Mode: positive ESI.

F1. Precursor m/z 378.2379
70.065:9 = C4H8N+
72.081:18 = C4H10N+
86.096:99 = C5H12N+
87.099:9
103.055:7
110.069:15
120.079:89 = C8H10N+
121.083:12
166.085:21 = C9H12NO2+
185.163:100 = C10H21N2O+
186.166:7
213.162:8 = C16H21+
229.152:11 = C11H21N2O3+
280.105:7
-> [M+H]+ of C20H31N3O4; a weak lead is Val-Ile-Phe, CCC(C)C(NC(=O)C(N)C(C)C)C(=O)NC(Cc1ccccc1)C(=O)O or something close to it. tR 204 s.
Chance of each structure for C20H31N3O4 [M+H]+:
  0.19 Val-Leu-Phe, CC(C)CC(NC(=O)C(N)C(C)C)C(=O)NC(Cc1ccccc1)C(=O)O
  0.08 Val-Ile-Phe, CCC(C)C(NC(=O)C(N)C(C)C)C(=O)NC(Cc1ccccc1)C(=O)O
  0.73 none of these

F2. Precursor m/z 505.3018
70.065:7 = C4H8N+
86.096:5 = C5H12N+
136.074:39 = C8H10NO+
137.077:3
183.147:5 = C10H19N2O+
229.154:100 = C11H21N2O3+
230.157:14
249.158:12 = C14H21N2O2+
277.155:3
-> [M+H]+ of C26H40N4O6; a weak lead is CCC(C)C(NC(=O)C1CCCN1C(=O)C(NC(=O)C(N)Cc1ccc(O)cc1)C(C)CC)C(=O)O or something close to it. tR 205 s.

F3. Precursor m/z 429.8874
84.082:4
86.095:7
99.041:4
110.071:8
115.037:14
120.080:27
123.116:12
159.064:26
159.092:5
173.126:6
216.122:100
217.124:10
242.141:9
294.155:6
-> Small ions: 123.116 C9H15+, 120.080 C8H10N+, 86.095 C5H12N+. Possible markers: 120.080 (phenylalanine immonium). tR 205 s.

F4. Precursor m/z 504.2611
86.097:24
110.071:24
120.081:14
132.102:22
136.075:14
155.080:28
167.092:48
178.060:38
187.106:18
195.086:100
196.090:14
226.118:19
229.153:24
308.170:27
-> Small ions: 132.102 C6H14NO2+, 120.081 C8H10N+. tR 208 s.

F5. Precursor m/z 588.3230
86.095:8 = C5H12N+
185.163:8 = C10H21N2O+
199.070:9 = C8H11N2O4+
217.081:19 = C8H13N2O5+
227.063:19
245.075:100 = C9H13N2O6+
245.185:13 = C12H25N2O3+
246.078:11
298.138:16 = C13H20N3O5+
316.148:6 = C13H22N3O6+
326.135:5
344.144:40
345.146:11
457.230:5 = C25H33N2O6+
-> Tentative composition C26H46N5O10+. tR 209 s.

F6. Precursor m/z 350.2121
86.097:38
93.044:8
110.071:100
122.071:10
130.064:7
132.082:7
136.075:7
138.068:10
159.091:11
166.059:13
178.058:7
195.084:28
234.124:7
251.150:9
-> Small ions: 136.075 C8H10NO+, 130.064 C9H8N+. tR 209 s.

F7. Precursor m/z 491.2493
70.065:17 = C4H8N+
86.097:7
120.079:29 = C8H10N+
130.064:6 = C9H8N+
175.085:9 = C10H11N2O+
183.147:10 = C10H19N2O+
190.083:9
200.138:8 = C9H18N3O2+
217.098:7
229.153:100 = C11H21N2O3+
230.155:20
235.107:37 = C12H15N2O3+
236.111:8
263.139:10
-> Likely formula C24H34N4O7 ([M+H]+, ion C24H35N4O7+). tR 213 s.
Chance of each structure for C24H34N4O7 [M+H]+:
  0.15 CCC(C)C(NC(=O)C1CCCN1C(=O)C(Cc1ccccc1)NC(=O)C(N)CC(=O)O)C(=O)O (in silico)
  0.06 CC(C)CC(NC(=O)C1CCCN1C(=O)C(Cc1ccccc1)NC(=O)C(N)CC(=O)O)C(=O)O (in silico)
  0.79 none of these

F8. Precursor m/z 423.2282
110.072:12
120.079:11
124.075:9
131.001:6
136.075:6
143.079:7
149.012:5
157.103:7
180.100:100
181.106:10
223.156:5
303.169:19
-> Small ions: 136.075 C8H10NO+, 124.075 C7H10NO+, 120.079 C8H10N+. tR 214 s.

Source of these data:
Species: Mus musculus
Acquired on: impact
Preparation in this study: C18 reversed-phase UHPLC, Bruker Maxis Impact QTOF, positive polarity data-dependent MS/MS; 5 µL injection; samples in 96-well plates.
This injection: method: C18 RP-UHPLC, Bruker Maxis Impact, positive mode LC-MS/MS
